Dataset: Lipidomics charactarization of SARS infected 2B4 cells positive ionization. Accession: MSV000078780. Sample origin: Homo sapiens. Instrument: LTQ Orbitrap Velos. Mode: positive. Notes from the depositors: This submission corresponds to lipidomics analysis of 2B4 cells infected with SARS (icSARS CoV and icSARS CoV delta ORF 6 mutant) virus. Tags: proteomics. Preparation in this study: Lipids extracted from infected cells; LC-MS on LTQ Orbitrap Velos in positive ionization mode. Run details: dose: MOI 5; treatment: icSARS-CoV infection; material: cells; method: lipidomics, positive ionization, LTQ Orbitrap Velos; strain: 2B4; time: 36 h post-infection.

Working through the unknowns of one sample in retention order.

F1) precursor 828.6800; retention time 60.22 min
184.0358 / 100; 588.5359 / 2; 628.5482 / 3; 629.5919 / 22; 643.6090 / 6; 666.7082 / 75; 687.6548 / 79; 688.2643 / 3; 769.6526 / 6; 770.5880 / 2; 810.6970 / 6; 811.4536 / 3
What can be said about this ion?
Tentative composition C48H95NO7P+.
Peak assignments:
  666.7082 C44H92NO2+ (C4H3O5P lost)
  184.0358 C4H11NO5P+

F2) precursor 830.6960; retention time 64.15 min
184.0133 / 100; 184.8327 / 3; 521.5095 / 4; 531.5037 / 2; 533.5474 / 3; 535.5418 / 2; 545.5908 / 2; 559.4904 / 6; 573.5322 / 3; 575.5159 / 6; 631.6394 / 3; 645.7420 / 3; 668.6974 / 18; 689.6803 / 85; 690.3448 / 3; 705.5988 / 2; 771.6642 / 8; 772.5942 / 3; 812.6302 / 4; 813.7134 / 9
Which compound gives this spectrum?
Tentative composition C48H97NO7P+.

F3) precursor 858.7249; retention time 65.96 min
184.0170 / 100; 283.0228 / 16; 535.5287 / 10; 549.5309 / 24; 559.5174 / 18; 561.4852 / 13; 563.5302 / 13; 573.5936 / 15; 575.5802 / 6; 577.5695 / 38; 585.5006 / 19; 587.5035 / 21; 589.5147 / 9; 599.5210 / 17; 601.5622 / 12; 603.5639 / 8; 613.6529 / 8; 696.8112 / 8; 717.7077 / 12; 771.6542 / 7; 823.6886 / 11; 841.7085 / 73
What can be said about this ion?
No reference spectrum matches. No formula scored well. Precursor loses H2O + NH3 to 823.6886, C2H8NO4P to 717.7077.

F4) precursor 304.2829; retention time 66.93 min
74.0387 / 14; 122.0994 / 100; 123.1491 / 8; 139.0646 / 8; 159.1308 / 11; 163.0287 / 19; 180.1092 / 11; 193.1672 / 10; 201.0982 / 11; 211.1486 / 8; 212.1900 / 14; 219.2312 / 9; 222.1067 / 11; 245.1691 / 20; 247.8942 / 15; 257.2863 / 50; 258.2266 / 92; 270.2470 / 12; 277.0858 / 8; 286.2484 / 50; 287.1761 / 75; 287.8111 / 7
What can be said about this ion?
Tentative composition C17H38NO3+.

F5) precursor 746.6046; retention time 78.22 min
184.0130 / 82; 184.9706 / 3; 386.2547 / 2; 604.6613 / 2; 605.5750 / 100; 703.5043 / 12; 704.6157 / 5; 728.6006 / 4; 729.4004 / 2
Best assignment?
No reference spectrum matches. Tentative formulas, best first: C42H85NO7P+ (score 0.14, explains 69%).

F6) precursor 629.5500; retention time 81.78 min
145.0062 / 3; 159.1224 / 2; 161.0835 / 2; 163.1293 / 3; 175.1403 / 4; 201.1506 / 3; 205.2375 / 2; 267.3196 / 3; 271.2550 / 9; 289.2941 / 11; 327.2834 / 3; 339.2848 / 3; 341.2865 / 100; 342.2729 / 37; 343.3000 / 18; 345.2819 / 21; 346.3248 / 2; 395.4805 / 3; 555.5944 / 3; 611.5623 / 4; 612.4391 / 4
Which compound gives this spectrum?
Tentative composition C38H77O4S+.
Peak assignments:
  345.2819 C20H41O2S+
  343.3000 C21H43OS+
  341.2865 C21H41OS+
